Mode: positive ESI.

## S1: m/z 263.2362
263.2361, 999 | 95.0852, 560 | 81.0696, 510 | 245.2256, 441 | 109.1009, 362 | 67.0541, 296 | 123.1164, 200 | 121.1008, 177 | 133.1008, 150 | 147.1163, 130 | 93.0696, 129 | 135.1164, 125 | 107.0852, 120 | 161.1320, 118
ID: Losses from the precursor: H2O to 245.2256. Main product ions: 245.2256 C18H29+, 123.1164 C9H15+, 109.1009 C8H13+, 95.0852 C7H11+, 81.0696 C6H9+, 67.0541 C5H7+. Ion formula C18H31O+; adduct and structure open. Likely class: Fatty Acyls. tR 8.2 min.

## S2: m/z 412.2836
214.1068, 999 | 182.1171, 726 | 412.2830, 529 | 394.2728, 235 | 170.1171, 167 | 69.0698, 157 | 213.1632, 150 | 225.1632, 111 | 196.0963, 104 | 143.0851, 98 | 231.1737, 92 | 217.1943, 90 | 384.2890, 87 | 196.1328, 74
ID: Losses from the precursor: H2O to 394.2728. Fragment formulas: 394.2728 C26H36NO2+, 182.1171 C10H16NO2+, 170.1171 C9H16NO2+. Ion formula C26H38NO3+; adduct and structure open. Likely class: Prenol lipids. tR 8.1 min.

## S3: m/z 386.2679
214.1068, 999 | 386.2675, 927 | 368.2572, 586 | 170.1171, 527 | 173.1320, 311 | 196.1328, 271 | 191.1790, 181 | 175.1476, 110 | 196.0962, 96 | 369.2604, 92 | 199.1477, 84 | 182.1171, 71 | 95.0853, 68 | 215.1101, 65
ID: Losses from the precursor: H2O to 368.2572. Fragment formulas: 368.2572 C24H34NO2+, 196.1328 C11H18NO2+, 191.1790 C14H23+, 175.1476 C13H19+, 173.1320 C13H17+, 170.1171 C9H16NO2+. Ion C24H36NO3+, likely [M+H]+ of C24H35NO3; structure open. tR 8.1 min.

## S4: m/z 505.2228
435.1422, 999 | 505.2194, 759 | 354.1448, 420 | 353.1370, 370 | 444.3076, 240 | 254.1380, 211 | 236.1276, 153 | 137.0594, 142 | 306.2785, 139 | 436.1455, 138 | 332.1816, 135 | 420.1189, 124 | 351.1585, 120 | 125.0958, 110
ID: Tentative composition C30H33O7+. May be an in-source fragment. tR 8.3 min.

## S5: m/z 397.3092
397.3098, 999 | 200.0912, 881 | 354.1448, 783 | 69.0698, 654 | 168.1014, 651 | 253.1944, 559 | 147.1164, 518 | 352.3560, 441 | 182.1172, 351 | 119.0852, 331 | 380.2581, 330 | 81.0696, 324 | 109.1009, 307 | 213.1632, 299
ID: Main product ions: 253.1944 C19H25+, 147.1164 C11H15+, 119.0852 C9H11+, 69.0698 C5H9+. Ion formula C27H41O2+; adduct and structure open. tR 8.3 min.
Possible structures (probability): diosgenin, CC1CCC2(OC1)OC1CC3C4CC=C5CC(O)CCC5(C)C4CCC3(C)C1C2C as [M+H-H2O]+ 0.24 | Spirosta-3,5-diene, CC1CCC2(OC1)OC1CC3C4CC=C5C=CCCC5(C)C4CCC3(C)C1C2C as [M+H]+ 0.07 | C=C1C2CC3C(CCC4CC(O)CCC43C)C2CC2OC3(CCC(C)CO3)C(C)C12 as [M+H-H2O]+ 0.04 | Chlorogenin, CC1CCC2(OC1)OC1CC3C4CC(O)C5CC(O)CCC5(C)C4CCC3(C)C1C2C as [M+H-2H2O]+ 0.04 | not listed 0.61

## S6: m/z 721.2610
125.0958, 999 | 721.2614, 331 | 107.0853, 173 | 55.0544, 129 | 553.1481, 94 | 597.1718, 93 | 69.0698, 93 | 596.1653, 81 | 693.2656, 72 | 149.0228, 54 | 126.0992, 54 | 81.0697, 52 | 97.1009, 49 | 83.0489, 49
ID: Candidate ion formulas, none certain: C42H41O11+ 0.55; C34H45N2O13S+ 0.32. The first would be C42H40O11 as [M+H]+. Under C42H41O11+: peaks explained: 597.1718 C34H29O10+, 553.1481 C32H25O9+, 125.0958 C8H13O+, 107.0853 C8H11+, 69.0698 C5H9+, 55.0544 C4H7+. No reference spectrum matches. tR 8.4 min.

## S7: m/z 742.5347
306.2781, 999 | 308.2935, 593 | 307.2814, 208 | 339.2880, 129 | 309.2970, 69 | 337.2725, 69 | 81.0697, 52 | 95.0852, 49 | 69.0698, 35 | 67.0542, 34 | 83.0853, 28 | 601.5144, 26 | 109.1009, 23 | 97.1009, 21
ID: Assigned ions: 339.2880 C21H39O3+, 308.2935 C20H38NO+, 306.2781 C20H36NO+. [M+H]+ of C41H76NO8P; a weak lead is LNAPE 18:1/N-18:2, CCCCCC=CCC=CCCCCCCCC(=O)NCCOP(=O)(O)OCC(O)COC(=O)CCCCCCCC=CCCCCCCCC or something close to it. Likely class: Glycerophospholipids. tR 8.2 min.
Possible structures for C41H76NO8P [M+H]+ (probability): LNAPE 18:1/N-18:2, CCCCCC=CCC=CCCCCCCCC(=O)NCCOP(=O)(O)OCC(O)COC(=O)CCCCCCCC=CCCCCCCCC 0.56 | not listed 0.44

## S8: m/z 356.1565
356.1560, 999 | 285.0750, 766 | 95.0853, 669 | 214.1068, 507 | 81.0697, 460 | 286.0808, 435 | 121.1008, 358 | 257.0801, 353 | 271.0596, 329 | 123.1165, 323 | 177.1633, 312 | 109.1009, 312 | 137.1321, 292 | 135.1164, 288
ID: By mass alone: 137.1321 C10H17+, 135.1164 C10H15+, 123.1165 C9H15+, 121.1008 C9H13+, 109.1009 C8H13+, 95.0853 C7H11+, 81.0697 C6H9+. No confident formula. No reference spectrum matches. tR 8.2 min.

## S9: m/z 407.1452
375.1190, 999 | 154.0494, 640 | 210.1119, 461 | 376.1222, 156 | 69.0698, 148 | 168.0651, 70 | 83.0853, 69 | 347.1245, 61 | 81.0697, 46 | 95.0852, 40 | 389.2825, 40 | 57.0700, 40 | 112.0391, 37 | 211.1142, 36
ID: Losses from the precursor: CH4O to 375.1190. By mass alone: 168.0651 C8H10NO3+, 154.0494 C7H8NO3+, 83.0853 C6H11+, 69.0698 C5H9+. No confident formula. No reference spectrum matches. tR 8.2 min.

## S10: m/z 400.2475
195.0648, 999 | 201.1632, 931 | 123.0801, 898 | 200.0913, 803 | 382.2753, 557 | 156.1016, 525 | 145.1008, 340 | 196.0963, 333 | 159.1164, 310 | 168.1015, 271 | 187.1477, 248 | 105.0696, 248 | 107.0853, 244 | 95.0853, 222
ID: Fragment formulas: 201.1632 C15H21+, 200.0913 C9H14NO4+, 195.0648 C10H11O4+, 123.0801 C8H11O+. Ion C24H34NO4+, likely [M+H]+ of C24H33NO4; structure open. tR 8.1 min.
Possible structures for C24H33NO4 [M+H]+ (probability): Altersetin, CC=CC=CC1C=CC2CC(C)CCC2C1(C)C(O)=C1C(=O)NC(C(C)O)C1=O 0.30 | CC=CC=CC1C=CC2CC(C)CCC2C1(C)C(O)=C1C(=O)C(CO)N(C)C1=O 0.19 | not listed 0.51

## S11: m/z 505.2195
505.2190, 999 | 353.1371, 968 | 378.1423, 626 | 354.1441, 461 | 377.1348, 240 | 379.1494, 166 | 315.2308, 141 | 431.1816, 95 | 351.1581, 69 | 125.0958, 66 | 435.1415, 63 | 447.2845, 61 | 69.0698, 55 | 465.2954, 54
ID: By mass alone: 125.0958 C8H13O+, 69.0698 C5H9+. Candidate ion formulas, none certain: C23H38O10P+ 0.48. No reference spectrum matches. tR 8.1 min.

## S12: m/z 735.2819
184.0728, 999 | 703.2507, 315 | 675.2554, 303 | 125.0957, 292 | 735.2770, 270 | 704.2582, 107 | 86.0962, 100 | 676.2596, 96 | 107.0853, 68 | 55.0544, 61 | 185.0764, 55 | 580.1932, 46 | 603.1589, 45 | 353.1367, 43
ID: By mass alone: 125.0957 C8H13O+, 107.0853 C8H11+, 86.0962 C5H12N+, 55.0544 C4H7+. No confident formula. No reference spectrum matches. tR 8.4 min.

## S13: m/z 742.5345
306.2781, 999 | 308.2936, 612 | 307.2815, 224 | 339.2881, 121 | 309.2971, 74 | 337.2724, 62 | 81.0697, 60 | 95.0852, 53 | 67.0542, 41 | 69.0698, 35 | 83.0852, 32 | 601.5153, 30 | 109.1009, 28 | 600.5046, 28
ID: Assigned ions: 339.2881 C21H39O3+, 337.2724 C21H37O3+, 308.2936 C20H38NO+, 306.2781 C20H36NO+. [M+H]+ of C41H76NO8P; a weak lead is LNAPE 18:1/N-18:2, CCCCCC=CCC=CCCCCCCCC(=O)NCCOP(=O)(O)OCC(O)COC(=O)CCCCCCCC=CCCCCCCCC or something close to it. Likely class: Glycerophospholipids. tR 8.4 min.
Possible structures for C41H76NO8P [M+H]+ (probability): LNAPE 18:1/N-18:2, CCCCCC=CCC=CCCCCCCCC(=O)NCCOP(=O)(O)OCC(O)COC(=O)CCCCCCCC=CCCCCCCCC 0.56 | not listed 0.44

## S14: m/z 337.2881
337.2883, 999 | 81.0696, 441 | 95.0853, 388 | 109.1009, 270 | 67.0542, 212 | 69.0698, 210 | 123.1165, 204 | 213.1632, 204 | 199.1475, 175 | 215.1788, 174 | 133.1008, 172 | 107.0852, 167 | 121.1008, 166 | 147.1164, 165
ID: Main product ions: 123.1165 C9H15+, 109.1009 C8H13+, 95.0853 C7H11+, 81.0696 C6H9+, 69.0698 C5H9+, 67.0542 C5H7+. Tentative composition C25H37+. tR 8.3 min.

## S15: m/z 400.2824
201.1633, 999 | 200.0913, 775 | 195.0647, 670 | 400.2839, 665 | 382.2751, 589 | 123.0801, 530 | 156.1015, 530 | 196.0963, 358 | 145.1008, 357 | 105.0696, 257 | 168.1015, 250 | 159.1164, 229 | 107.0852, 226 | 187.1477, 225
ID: Peaks explained: 201.1633 C15H21+, 156.1015 C8H14NO2+, 123.0801 C8H11O+. Ion C25H38NO3+, likely [M+H]+ of C25H37NO3; structure open. tR 8.1 min.
Possible structures for C25H37NO3 [M+H]+ (probability): CC=C(C)C1C(C)=CC2CCCC(C)C2C1C(=O)C1=C(O)C(C(C)C)N(C)C1=O 0.30 | CC=C(C)C1C(C)=CC2CCCC(C)C2C1C(O)=C1C(=O)NC(C(C)CC)C1=O (in silico) 0.04 | not listed 0.66

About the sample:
Sample origin: Alternaria
Instrument: Q Exactive
Study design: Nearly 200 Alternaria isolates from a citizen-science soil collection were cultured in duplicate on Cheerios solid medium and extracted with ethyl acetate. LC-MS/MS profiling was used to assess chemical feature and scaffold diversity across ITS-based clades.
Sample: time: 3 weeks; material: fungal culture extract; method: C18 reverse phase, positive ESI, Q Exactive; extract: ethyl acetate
Dataset: Chemical and Genetic Fungal Diversity
